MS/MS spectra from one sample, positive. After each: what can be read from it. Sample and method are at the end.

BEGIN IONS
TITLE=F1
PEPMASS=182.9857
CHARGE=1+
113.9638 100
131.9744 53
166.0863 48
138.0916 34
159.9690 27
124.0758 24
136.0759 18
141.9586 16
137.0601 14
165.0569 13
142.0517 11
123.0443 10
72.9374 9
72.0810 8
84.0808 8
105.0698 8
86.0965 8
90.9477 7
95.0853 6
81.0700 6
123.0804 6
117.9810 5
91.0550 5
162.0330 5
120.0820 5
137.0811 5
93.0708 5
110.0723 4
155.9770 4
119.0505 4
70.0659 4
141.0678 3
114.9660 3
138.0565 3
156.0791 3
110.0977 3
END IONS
Likely iron adduct ion: FeC5H7N2O2+. This scan alone may not settle the call. (p = 0.93). Retention 1.6 min.

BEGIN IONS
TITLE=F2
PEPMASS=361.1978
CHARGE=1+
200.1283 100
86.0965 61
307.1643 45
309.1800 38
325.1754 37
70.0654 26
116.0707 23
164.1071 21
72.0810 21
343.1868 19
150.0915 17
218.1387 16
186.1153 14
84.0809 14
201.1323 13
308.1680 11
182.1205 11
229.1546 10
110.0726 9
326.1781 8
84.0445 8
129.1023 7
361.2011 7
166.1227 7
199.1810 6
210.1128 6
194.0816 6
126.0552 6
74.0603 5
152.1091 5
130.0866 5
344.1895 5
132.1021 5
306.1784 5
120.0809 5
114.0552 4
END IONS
Ion C16H29N2O7+, likely [M+H]+ of C16H28N2O7; structure open. (p = 0.80). Retention 1.5 min.
Peak formulas, by exact mass: 361.2011 = C16H29N2O7+ precursor | 343.1868 = C16H27N2O6+ (H2O lost) | 325.1754 = C16H25N2O5+ (2 H2O lost) | 307.1643 = C16H23N2O4+ (3 H2O lost) | 229.1546 = C11H21N2O3+ (C5H8O4 lost) | 218.1387 = C10H20NO4+ (C6H9NO3 lost) | 210.1128 = C11H16NO3+ (C5H13NO4 lost) | 200.1283 = C10H18NO3+ (C6H11NO4 lost) | 199.1810 = C11H23N2O+ (C5H6O6 lost) | 194.0816 = C10H12NO3+ (C6H17NO4 lost) | 166.1227 = C10H16NO+ (C6H13NO6 lost) | 164.1071 = C10H14NO+ (C6H15NO6 lost) | 150.0915 = C9H12NO+ | 132.1021 = C6H14NO2+ | 130.0866 = C6H12NO2+ | 129.1023 = C6H13N2O+ | 126.0552 = C6H8NO2+ | 120.0809 = C8H10N+ | 116.0707 = C5H10NO2+ | 114.0552 = C5H8NO2+ | 86.0965 = C5H12N+ | 84.0809 = C5H10N+ | 84.0445 = C4H6NO+ | 74.0603 = C3H8NO+ | 72.0810 = C4H10N+ | 70.0654 = C4H8N+

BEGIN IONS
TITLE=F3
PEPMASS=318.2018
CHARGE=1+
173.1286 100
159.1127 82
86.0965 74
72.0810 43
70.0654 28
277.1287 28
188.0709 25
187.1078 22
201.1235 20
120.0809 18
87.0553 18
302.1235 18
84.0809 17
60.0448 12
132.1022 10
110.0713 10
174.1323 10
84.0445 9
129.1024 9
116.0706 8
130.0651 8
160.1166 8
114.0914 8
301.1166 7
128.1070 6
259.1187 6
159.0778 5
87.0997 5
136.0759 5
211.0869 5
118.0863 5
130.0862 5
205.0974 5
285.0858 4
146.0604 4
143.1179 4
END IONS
[M+H]+ of C14H27N3O5; a weak lead is Ser-Val-Leu, CC(C)CC(NC(=O)C(NC(=O)C(N)CO)C(C)C)C(=O)O or something close to it. Class: Carboxylic acids and derivatives. (p = 0.51). Retention 1.7 min.
Chance of each structure for C14H27N3O5 [M+H]+: 20% Ser-Val-Ile, CCC(C)C(NC(=O)C(NC(=O)C(N)CO)C(C)C)C(=O)O | 15% Ser-Val-Leu, CC(C)CC(NC(=O)C(NC(=O)C(N)CO)C(C)C)C(=O)O | 7% Ser-Leu-Val, CC(C)CC(NC(=O)C(N)CO)C(=O)NC(C(=O)O)C(C)C | 58% other
Peak formulas, by exact mass: 205.0974 = C11H13N2O2+ (C3H15NO3 lost) | 201.1235 = C9H17N2O3+ (C5H11NO2 lost) | 187.1078 = C8H15N2O3+ (C6H13NO2 lost) | 173.1286 = C8H17N2O2+ (C6H11NO3 lost) | 159.1127 = C7H15N2O2+ (C7H13NO3 lost) | 159.0778 = C6H11N2O3+ (C8H17NO2 lost) | 146.0604 = C9H8NO+ (C5H20N2O4 lost) | 143.1179 = C7H15N2O+ (C7H13NO4 lost) | 136.0759 = C8H10NO+ (C6H18N2O4 lost) | 132.1022 = C6H14NO2+ (C8H14N2O3 lost) | 130.0862 = C6H12NO2+ (C8H16N2O3 lost) | 130.0651 = C9H8N+ (C5H20N2O5 lost) | 129.1024 = C6H13N2O+ (C8H15NO4 lost) | 128.1070 = C7H14NO+ (C7H14N2O4 lost) | 120.0809 = C8H10N+ (C6H18N2O5 lost) | 118.0863 = C5H12NO2+ | 116.0706 = C5H10NO2+ | 114.0914 = C6H12NO+ | 110.0713 = C5H8N3+ | 87.0553 = C3H7N2O+ | 86.0965 = C5H12N+ | 84.0809 = C5H10N+ | 84.0445 = C4H6NO+ | 72.0810 = C4H10N+ | 70.0654 = C4H8N+ | 60.0448 = C2H6NO+

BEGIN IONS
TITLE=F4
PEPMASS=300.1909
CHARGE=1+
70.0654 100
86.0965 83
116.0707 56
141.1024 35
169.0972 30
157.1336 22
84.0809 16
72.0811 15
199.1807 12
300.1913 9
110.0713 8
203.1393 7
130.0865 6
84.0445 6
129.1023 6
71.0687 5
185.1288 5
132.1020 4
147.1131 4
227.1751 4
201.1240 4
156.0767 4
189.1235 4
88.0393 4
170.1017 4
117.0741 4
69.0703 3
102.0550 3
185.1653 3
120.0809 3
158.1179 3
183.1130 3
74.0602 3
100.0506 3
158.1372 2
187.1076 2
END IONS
[M+H]+ of C14H25N3O4; a weak lead is Ala-Pro-Ile, CCC(C)C(NC(=O)C1CCCN1C(=O)C(C)N)C(=O)O or something close to it. (p = 0.51). Retention 1.6 min.
Chance of each structure for C14H25N3O4 [M+H]+: 10% Ala-Pro-Ile, CCC(C)C(NC(=O)C1CCCN1C(=O)C(C)N)C(=O)O | 5% Ala-Pro-Leu, CC(C)CC(NC(=O)C1CCCN1C(=O)C(C)N)C(=O)O | 85% other
Peak formulas, by exact mass: 300.1913 = C14H26N3O4+ precursor | 227.1751 = C12H23N2O2+ (C2H3NO2 lost) | 203.1393 = C9H19N2O3+ (C5H7NO lost) | 201.1240 = C9H17N2O3+ (C5H9NO lost) | 199.1807 = C11H23N2O+ (C3H3NO3 lost) | 185.1288 = C9H17N2O2+ (C5H9NO2 lost) | 169.0972 = C8H13N2O2+ (C6H13NO2 lost) | 157.1336 = C8H17N2O+ (C6H9NO3 lost) | 147.1131 = C6H15N2O2+ (C8H11NO2 lost) | 141.1024 = C7H13N2O+ (C7H13NO3 lost) | 132.1020 = C6H14NO2+ (C8H12N2O2 lost) | 130.0865 = C6H12NO2+ (C8H14N2O2 lost) | 129.1023 = C6H13N2O+ (C8H13NO3 lost) | 116.0707 = C5H10NO2+ (C9H16N2O2 lost) | 110.0713 = C5H8N3+ (C9H18O4 lost) | 86.0965 = C5H12N+ | 84.0809 = C5H10N+ | 84.0445 = C4H6NO+ | 72.0811 = C4H10N+ | 70.0654 = C4H8N+

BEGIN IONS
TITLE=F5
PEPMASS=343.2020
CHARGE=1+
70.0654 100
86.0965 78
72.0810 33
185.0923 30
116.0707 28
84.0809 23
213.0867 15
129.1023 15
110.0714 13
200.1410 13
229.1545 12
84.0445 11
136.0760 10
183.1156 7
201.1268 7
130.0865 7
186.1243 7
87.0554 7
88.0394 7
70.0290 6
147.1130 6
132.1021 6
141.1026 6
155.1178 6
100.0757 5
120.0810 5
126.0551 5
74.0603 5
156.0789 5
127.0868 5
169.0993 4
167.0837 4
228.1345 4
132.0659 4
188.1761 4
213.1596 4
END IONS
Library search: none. Ranked ion formulas (unconfirmed): C20H27N2O3+, score 0.51. If right, neutral C20H26N2O3, [M+H]+. If C20H27N2O3+: fragment formulas: 229.1545 C11H21N2O3+, 201.1268 C14H17O+, 185.0923 C8H13N2O3+, 183.1156 C14H15+, 155.1178 C8H15N2O+, 147.1130 C6H15N2O2+, 141.1026 C7H13N2O+, 136.0760 C8H10NO+, 132.1021 C6H14NO2+, 130.0865 C6H12NO2+, 129.1023 C6H13N2O+, 127.0868 C6H11N2O+, 126.0551 C6H8NO2+, 120.0810 C8H10N+, 116.0707 C5H10NO2+, 100.0757 C5H10NO+, 88.0394 C3H6NO2+, 87.0554 C3H7N2O+, 86.0965 C5H12N+, 84.0809 C5H10N+, 84.0445 C4H6NO+, 74.0603 C3H8NO+, 72.0810 C4H10N+, 70.0654 C4H8N+, 70.0290 C3H4NO+. Retention 1.6 min.

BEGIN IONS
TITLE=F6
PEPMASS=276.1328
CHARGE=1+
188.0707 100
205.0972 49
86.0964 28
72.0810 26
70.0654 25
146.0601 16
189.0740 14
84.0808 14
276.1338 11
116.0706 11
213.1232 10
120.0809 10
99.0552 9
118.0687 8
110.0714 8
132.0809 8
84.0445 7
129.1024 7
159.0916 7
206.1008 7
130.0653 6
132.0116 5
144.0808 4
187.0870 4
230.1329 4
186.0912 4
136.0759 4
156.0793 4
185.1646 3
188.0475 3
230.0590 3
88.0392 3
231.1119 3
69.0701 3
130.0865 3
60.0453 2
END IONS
[M+H]+ of C14H17N3O3; a weak lead is Alanyl-tryptophan, CC(N)C(=O)NC(Cc1c[nH]c2ccccc12)C(=O)O or something close to it. Class: Carboxylic acids and derivatives. (p = 0.69). Retention 1.7 min.
Chance of each structure for C14H17N3O3 [M+H]+: 69% Alanyl-tryptophan, CC(N)C(=O)NC(Cc1c[nH]c2ccccc12)C(=O)O | 31% other
Peak formulas, by exact mass: 276.1338 = C14H18N3O3+ precursor | 205.0972 = C11H13N2O2+ (C3H5NO lost) | 188.0707 = C11H10NO2+ (C3H8N2O lost) | 187.0870 = C11H11N2O+ (C3H7NO2 lost) | 159.0916 = C10H11N2+ (C4H7NO3 lost) | 146.0601 = C9H8NO+ (C5H10N2O2 lost) | 144.0808 = C10H10N+ (C4H8N2O3 lost) | 132.0809 = C9H10N+ (C5H8N2O3 lost) | 130.0653 = C9H8N+ (C5H10N2O3 lost) | 129.1024 = C6H13N2O+ (C8H5NO2 lost) | 120.0809 = C8H10N+ (C6H8N2O3 lost) | 116.0706 = C5H10NO2+ (C9H8N2O lost) | 110.0714 = C5H8N3+ (C9H10O3 lost) | 99.0552 = C4H7N2O+ (C10H11NO2 lost) | 86.0964 = C5H12N+ (C9H6N2O3 lost) | 84.0808 = C5H10N+ (C9H8N2O3 lost) | 84.0445 = C4H6NO+ (C10H12N2O2 lost) | 72.0810 = C4H10N+ | 70.0654 = C4H8N+

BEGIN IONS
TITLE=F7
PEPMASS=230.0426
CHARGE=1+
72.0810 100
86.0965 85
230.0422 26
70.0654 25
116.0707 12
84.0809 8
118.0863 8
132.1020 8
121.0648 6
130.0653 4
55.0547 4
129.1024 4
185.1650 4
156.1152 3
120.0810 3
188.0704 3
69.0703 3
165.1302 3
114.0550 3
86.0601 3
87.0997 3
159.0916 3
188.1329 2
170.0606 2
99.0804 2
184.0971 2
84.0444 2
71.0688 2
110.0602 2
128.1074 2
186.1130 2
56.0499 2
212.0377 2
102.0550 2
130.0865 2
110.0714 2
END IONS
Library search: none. Ranked ion formulas (unconfirmed): C5H13NO7P+, score 0.26. Small ions: 118.0863 C5H12NO2+, 116.0707 C5H10NO2+, 72.0810 C4H10N+, 70.0654 C4H8N+. Retention 1.7 min.

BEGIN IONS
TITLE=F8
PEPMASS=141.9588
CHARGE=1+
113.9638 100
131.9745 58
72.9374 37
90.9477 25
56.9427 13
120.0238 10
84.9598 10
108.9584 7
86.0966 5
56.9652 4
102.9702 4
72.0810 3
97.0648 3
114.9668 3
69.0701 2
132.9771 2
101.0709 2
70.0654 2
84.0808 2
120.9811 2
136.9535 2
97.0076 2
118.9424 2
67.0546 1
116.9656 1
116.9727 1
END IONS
Likely inorganic or metal-containing ion. (p = 0.80). Retention 1.6 min.

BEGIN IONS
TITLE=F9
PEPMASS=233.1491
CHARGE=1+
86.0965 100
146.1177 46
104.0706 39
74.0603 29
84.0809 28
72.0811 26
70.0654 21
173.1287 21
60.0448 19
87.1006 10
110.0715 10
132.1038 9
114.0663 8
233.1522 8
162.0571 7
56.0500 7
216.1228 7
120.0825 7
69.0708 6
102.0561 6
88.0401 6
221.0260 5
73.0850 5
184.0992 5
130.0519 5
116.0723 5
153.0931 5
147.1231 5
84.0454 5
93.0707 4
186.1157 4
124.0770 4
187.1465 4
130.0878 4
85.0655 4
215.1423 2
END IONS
Ion C10H21N2O4+, likely [M+H]+ of C10H20N2O4; structure open. This scan alone may not settle the call. (p = 0.73). Retention 1.7 min.
Peak formulas, by exact mass: 233.1522 = C10H21N2O4+ precursor | 216.1228 = C10H18NO4+ (NH3 lost) | 173.1287 = C8H17N2O2+ (C2H4O2 lost) | 146.1177 = C7H16NO2+ (C3H5NO2 lost) | 104.0706 = C4H10NO2+ (C6H11NO2 lost) | 102.0561 = C4H8NO2+ (C6H13NO2 lost) | 93.0707 = C7H9+ (C3H12N2O4 lost) | 88.0401 = C3H6NO2+ (C7H15NO2 lost) | 86.0965 = C5H12N+ (C5H9NO4 lost) | 84.0809 = C5H10N+ (C5H11NO4 lost) | 84.0454 = C4H6NO+ (C6H15NO3 lost) | 74.0603 = C3H8NO+ (C7H13NO3 lost) | 72.0811 = C4H10N+ (C6H11NO4 lost) | 70.0654 = C4H8N+ (C6H13NO4 lost) | 69.0708 = C5H9+ (C5H12N2O4 lost) | 60.0448 = C2H6NO+ (C8H15NO3 lost) | 56.0500 = C3H6N+ (C7H15NO4 lost)

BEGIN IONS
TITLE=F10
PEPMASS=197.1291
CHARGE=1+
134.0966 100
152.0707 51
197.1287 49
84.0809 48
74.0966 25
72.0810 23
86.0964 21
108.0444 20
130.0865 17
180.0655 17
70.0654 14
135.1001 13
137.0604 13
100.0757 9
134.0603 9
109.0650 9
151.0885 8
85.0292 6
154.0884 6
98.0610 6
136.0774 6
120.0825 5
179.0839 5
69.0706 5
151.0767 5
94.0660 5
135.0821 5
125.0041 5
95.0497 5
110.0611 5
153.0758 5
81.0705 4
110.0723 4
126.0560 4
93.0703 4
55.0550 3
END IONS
Best ion formula, uncertain: C10H17N2O2+. This scan alone may not settle the call. (p = 0.89). Retention 1.5 min.
Peak formulas, by exact mass: 197.1287 = C10H17N2O2+ precursor | 152.0707 = C8H10NO2+ (C2H7N lost) | 151.0767 = C9H11O2+ (CH6N2 lost) | 137.0604 = C8H9O2+ (C2H8N2 lost) | 134.0966 = C9H12N+ (CH5NO2 lost) | 134.0603 = C8H8NO+ (C2H9NO lost) | 130.0865 = C6H12NO2+ (C4H5N lost) | 126.0560 = C6H8NO2+ (C4H9N lost) | 110.0611 = C6H8NO+ (C4H9NO lost) | 109.0650 = C7H9O+ (C3H8N2O lost) | 108.0444 = C6H6NO+ (C4H11NO lost) | 100.0757 = C5H10NO+ (C5H7NO lost) | 98.0610 = C5H8NO+ (C5H9NO lost) | 95.0497 = C6H7O+ (C4H10N2O lost) | 94.0660 = C6H8N+ (C4H9NO2 lost) | 86.0964 = C5H12N+ (C5H5NO2 lost) | 85.0292 = C4H5O2+ (C6H12N2 lost) | 84.0809 = C5H10N+ (C5H7NO2 lost) | 81.0705 = C6H9+ (C4H8N2O2 lost) | 74.0966 = C4H12N+ (C6H5NO2 lost) | 72.0810 = C4H10N+ (C6H7NO2 lost) | 70.0654 = C4H8N+ (C6H9NO2 lost) | 69.0706 = C5H9+ (C5H8N2O2 lost)

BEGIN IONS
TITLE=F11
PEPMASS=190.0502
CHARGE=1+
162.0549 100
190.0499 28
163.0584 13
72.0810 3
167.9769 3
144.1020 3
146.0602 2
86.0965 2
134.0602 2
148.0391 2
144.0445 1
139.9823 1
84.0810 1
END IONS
Likely Kynurenic acid, O=C(O)c1cc(=O)c2ccccc2[nH]1 (C10H7NO3, [M+H]+). Class: Quinolines and derivatives. (p = 0.77). Retention 1.6 min.
Chance of each structure for C10H7NO3 [M+H]+: 77% Kynurenic acid, O=C(O)c1cc(=O)c2ccccc2[nH]1 | 5% 8-hydroxy-2-quinolinecarboxylic acid, O=C(O)c1ccc2cccc(O)c2n1 | 18% other
Peak formulas, by exact mass: 190.0499 = C10H8NO3+ precursor | 162.0549 = C9H8NO2+ (CO lost)

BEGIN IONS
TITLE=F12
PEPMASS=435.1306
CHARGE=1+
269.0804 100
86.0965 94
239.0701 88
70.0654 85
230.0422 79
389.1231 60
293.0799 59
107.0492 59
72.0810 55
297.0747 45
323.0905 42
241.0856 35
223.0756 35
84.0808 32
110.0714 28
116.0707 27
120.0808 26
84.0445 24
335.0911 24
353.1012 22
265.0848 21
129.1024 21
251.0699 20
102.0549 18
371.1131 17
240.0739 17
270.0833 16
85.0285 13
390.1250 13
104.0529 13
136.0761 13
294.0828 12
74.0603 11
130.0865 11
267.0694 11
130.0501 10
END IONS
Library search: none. Ranked ion formulas (unconfirmed): C21H24ClN2O6+, score 0.18. Precursor loses CH2O2 to 389.1231, CH2O2 + H2O to 371.1131. Small ions: 130.0501 C5H8NO3+, 120.0808 C8H10N+, 116.0707 C5H10NO2+, 102.0549 C4H8NO2+, 86.0965 C5H12N+, 85.0285 C4H5O2+, 84.0808 C5H10N+, 84.0445 C4H6NO+, 74.0603 C3H8NO+, 72.0810 C4H10N+, 70.0654 C4H8N+. Retention 1.7 min.

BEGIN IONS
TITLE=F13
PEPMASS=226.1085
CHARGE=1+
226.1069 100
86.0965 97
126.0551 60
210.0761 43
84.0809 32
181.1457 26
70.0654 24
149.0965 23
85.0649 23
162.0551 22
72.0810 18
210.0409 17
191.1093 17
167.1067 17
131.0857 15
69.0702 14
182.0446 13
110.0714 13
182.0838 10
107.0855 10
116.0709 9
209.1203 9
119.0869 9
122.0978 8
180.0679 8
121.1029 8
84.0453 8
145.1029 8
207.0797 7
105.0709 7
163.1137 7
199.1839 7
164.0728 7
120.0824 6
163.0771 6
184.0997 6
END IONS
Best ion formula, uncertain: C11H16NO4+. This scan alone may not settle the call. (p = 0.68). Retention 1.6 min.
Peak formulas, by exact mass: 226.1069 = C11H16NO4+ precursor | 210.0761 = C10H12NO4+ (CH4 lost) | 182.0446 = C8H8NO4+ (C3H8 lost) | 167.1067 = C10H15O2+ (CHNO2 lost) | 162.0551 = C9H8NO2+ (C2H8O2 lost) | 149.0965 = C10H13O+ (CH3NO3 lost) | 131.0857 = C10H11+ (CH5NO4 lost) | 126.0551 = C6H8NO2+ (C5H8O2 lost) | 122.0978 = C8H12N+ (C3H4O4 lost) | 119.0869 = C9H11+ (C2H5NO4 lost) | 116.0709 = C5H10NO2+ (C6H6O2 lost) | 107.0855 = C8H11+ (C3H5NO4 lost) | 105.0709 = C8H9+ (C3H7NO4 lost) | 86.0965 = C5H12N+ (C6H4O4 lost) | 85.0649 = C5H9O+ (C6H7NO3 lost) | 84.0809 = C5H10N+ (C6H6O4 lost) | 84.0453 = C4H6NO+ (C7H10O3 lost) | 72.0810 = C4H10N+ (C7H6O4 lost) | 70.0654 = C4H8N+ (C7H8O4 lost) | 69.0702 = C5H9+ (C6H7NO4 lost)

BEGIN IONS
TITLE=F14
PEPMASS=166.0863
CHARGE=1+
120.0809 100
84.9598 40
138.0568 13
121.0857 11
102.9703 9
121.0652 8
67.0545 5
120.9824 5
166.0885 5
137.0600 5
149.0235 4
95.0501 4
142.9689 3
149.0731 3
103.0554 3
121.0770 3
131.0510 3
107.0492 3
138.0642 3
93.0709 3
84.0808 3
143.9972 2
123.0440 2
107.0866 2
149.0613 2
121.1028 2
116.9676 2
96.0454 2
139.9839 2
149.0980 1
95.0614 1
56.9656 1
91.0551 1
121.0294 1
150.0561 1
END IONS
Likely Phenylalanine, NC(Cc1ccccc1)C(=O)O (C9H11NO2, [M+H]+). (p = 0.81). Retention 1.6 min.
Chance of each structure for C9H11NO2 [M+H]+: 81% Phenylalanine, NC(Cc1ccccc1)C(=O)O | 19% other
Peak formulas, by exact mass: 137.0600 = C8H9O2+ (CH3N lost) | 121.0652 = C8H9O+ (CH3NO lost) | 120.0809 = C8H10N+ phenylalanine immonium | 67.0545 = C5H7+ (C4H5NO2 lost)

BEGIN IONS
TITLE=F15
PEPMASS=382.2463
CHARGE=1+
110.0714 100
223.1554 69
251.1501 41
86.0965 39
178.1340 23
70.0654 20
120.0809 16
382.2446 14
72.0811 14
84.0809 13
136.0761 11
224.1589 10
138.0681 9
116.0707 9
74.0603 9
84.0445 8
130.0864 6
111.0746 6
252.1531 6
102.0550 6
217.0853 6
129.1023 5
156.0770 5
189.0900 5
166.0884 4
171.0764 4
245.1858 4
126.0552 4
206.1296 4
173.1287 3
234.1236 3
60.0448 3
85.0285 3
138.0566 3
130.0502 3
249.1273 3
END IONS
[M+H]+ of C18H31N5O4; a weak lead is CCC(C)C(NC(=O)C(Cc1cnc[nH]1)NC(=O)C(N)CC(C)C)C(=O)O or something close to it. Class: Polypeptides. (p = 0.52). Retention 1.6 min.
Peak formulas, by exact mass: 382.2446 = C18H32N5O4+ precursor | 251.1501 = C12H19N4O2+ (C6H13NO2 lost) | 245.1858 = C12H25N2O3+ (C6H7N3O lost) | 223.1554 = C11H19N4O+ (C7H13NO3 lost) | 178.1340 = C10H16N3+ | 171.0764 = C7H11N2O3+ | 156.0770 = C6H10N3O2+ | 136.0761 = C8H10NO+ | 130.0864 = C6H12NO2+ | 129.1023 = C6H13N2O+ | 120.0809 = C8H10N+ | 116.0707 = C5H10NO2+ | 110.0714 = C5H8N3+ | 102.0550 = C4H8NO2+ | 86.0965 = C5H12N+ | 84.0809 = C5H10N+ | 84.0445 = C4H6NO+ | 74.0603 = C3H8NO+ | 72.0811 = C4H10N+ | 70.0654 = C4H8N+

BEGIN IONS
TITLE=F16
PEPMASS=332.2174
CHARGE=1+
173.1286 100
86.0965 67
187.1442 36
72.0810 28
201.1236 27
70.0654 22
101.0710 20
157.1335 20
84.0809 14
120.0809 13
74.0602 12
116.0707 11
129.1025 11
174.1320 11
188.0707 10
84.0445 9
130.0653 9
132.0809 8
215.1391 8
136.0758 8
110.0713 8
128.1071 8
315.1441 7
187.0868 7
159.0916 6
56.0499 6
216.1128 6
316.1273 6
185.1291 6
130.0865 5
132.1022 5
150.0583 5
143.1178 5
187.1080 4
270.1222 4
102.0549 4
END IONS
Ion C15H30N3O5+, likely [M+H]+ of C15H29N3O5; structure open. (p = 0.94). Retention 1.8 min.
Chance of each structure for C15H29N3O5 [M+H]+: 20% Thr-Val-Leu, CC(C)CC(NC(=O)C(NC(=O)C(N)C(C)O)C(C)C)C(=O)O | 14% Thr-Val-Ile, CCC(C)C(NC(=O)C(NC(=O)C(N)C(C)O)C(C)C)C(=O)O | 66% other
Peak formulas, by exact mass: 216.1128 = C12H14N3O+ (C3H16O4 lost) | 215.1391 = C10H19N2O3+ (C5H11NO2 lost) | 201.1236 = C9H17N2O3+ (C6H13NO2 lost) | 187.1442 = C9H19N2O2+ (C6H11NO3 lost) | 187.1080 = C8H15N2O3+ (C7H15NO2 lost) | 185.1291 = C9H17N2O2+ (C6H13NO3 lost) | 173.1286 = C8H17N2O2+ (C7H13NO3 lost) | 159.0916 = C10H11N2+ (C5H19NO5 lost) | 157.1335 = C8H17N2O+ (C7H13NO4 lost) | 143.1178 = C7H15N2O+ (C8H15NO4 lost) | 136.0758 = C8H10NO+ (C7H20N2O4 lost) | 132.1022 = C6H14NO2+ | 132.0809 = C9H10N+ | 130.0865 = C6H12NO2+ | 130.0653 = C9H8N+ | 129.1025 = C6H13N2O+ | 128.1071 = C7H14NO+ | 120.0809 = C8H10N+ | 116.0707 = C5H10NO2+ | 110.0713 = C5H8N3+ | 102.0549 = C4H8NO2+ | 101.0710 = C4H9N2O+ | 86.0965 = C5H12N+ | 84.0809 = C5H10N+ | 84.0445 = C4H6NO+ | 74.0602 = C3H8NO+ | 72.0810 = C4H10N+ | 70.0654 = C4H8N+ | 56.0499 = C3H6N+

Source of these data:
Species: Mus musculus
Acquired on: Q-Exactive
Preparation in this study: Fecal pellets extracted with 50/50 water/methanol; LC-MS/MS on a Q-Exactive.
Treatment: room air control
Extract: 50/50 water/methanol
Medium: high-fat diet
Cage: 4
Genotype: LDLR knockout
Material: feces
Time: collection 1
Dose: 8 weeks
Latitude and longitude as deposited: 32.84 N, 117.26 W
Setting: On counter
Dataset: Mouse Fecal Metabolites
Tags: Mouse, Fecal, Feces
